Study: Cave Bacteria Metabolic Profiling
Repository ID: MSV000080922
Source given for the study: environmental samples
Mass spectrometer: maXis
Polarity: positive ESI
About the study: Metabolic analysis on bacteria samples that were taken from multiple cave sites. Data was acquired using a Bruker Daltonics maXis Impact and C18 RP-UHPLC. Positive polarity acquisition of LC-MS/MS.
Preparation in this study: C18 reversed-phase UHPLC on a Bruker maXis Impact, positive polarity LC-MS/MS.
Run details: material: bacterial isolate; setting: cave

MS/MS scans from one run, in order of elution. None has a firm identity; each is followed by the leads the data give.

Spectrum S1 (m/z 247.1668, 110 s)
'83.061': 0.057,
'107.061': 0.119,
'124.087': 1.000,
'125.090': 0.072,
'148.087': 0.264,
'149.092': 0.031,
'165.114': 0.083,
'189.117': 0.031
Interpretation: Tentative composition C12H19N6+.
Assigned peaks: 165.114 C8H13N4+ (C4H6N2 lost) | 148.087 C8H10N3+ (C4H9N3 lost) | 124.087 C6H10N3+ | 107.061 C6H7N2+ | 83.061 C4H7N2+

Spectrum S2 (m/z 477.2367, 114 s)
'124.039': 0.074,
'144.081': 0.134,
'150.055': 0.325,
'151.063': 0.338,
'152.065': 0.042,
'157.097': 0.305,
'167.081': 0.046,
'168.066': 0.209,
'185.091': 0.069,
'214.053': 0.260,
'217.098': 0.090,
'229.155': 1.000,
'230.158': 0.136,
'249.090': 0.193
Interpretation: Likely formula C20H36N4O7S ([M+H]+, ion C20H37N4O7S+).
Assigned peaks: 229.155 C11H21N2O3+ | 217.098 C12H13N2O2+ | 214.053 C9H12NO3S+ | 185.091 C8H13N2O3+ | 168.066 C8H10NO3+ | 167.081 C8H11N2O2+ | 157.097 C7H13N2O2+ | 150.055 C8H8NO2+ | 144.081 C10H10N+ | 124.039 C6H6NO2+
Chance of each structure for C20H36N4O7S [M+H]+: CCC(C)C(NC(=O)C1CCCN1C(=O)C(CCS(C)=O)NC(=O)C(N)C(C)O)C(=O)O (in silico), p=8% | CC(C)CC(NC(=O)C1CCCN1C(=O)C(CCS(C)=O)NC(=O)C(N)C(C)O)C(=O)O (in silico), p=3% | something else, p=89%

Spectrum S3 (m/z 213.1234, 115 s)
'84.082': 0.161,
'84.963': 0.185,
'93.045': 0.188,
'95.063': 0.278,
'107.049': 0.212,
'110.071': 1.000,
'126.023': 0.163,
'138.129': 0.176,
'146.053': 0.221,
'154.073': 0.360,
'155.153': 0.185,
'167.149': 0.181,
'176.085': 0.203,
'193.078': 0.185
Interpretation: Tentative composition C10H17N2O3+. May be an in-source fragment.
